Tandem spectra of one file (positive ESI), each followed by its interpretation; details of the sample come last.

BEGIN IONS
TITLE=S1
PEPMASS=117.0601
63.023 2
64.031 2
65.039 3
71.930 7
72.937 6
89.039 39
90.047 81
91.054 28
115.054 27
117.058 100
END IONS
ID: No confident match or formula.

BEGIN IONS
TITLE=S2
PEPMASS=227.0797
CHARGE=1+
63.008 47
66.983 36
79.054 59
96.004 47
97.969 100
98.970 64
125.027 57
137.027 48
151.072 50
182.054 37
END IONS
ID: Ion formula probably C11H12N2NaO2+. The call may need more than this one scan. Much of the strong signal is not assigned to this ion.

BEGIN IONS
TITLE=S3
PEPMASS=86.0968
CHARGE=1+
41.039 75 C3H5+
42.035 16 C2H4N+
43.054 24 C3H7+
44.050 100 C2H6N+
56.050 49 C3H6N+
57.057 55
58.063 4
58.995 4
70.065 8 C4H8N+
86.096 13 precursor
END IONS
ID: C5H12N+; most likely C5H11N as [M+H]+. No structure assigned. Estimated probability 0.85.
Chance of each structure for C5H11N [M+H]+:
  0.05 1-propylaziridine, CCCN1CC1
  0.05 3-methylbutan-1-imine, CC(C)CC=N
  0.04 pentan-2-imine, CCCC(C)=N
  0.86 other

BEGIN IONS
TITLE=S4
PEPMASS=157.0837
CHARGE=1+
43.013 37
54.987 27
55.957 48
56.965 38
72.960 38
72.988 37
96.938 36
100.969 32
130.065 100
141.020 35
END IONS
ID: No confident match or formula.

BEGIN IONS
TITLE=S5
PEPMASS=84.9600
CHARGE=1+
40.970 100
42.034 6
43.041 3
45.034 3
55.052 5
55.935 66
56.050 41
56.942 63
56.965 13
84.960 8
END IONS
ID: Reads as inorganic or metal-containing ion. Estimated probability 0.80.

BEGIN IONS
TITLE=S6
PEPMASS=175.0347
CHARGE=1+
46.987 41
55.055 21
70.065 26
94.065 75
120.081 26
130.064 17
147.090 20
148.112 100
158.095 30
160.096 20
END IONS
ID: No confident match or formula.

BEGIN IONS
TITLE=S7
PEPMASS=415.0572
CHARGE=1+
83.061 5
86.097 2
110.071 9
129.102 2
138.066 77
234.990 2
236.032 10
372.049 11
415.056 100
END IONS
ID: Neutral losses: HNCO to 372.049. By mass alone: 138.066 C6H8N3O+, 110.071 C5H8N3+.

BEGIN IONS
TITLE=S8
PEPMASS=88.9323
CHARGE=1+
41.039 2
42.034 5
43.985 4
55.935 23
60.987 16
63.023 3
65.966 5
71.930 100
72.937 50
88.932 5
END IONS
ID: Reads as inorganic or metal-containing ion. Estimated probability 0.80.

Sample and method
Species: Homo sapiens
MS platform: 6545 Q-TOF LC/MS
Sample: dose: 40 uL injection
Project: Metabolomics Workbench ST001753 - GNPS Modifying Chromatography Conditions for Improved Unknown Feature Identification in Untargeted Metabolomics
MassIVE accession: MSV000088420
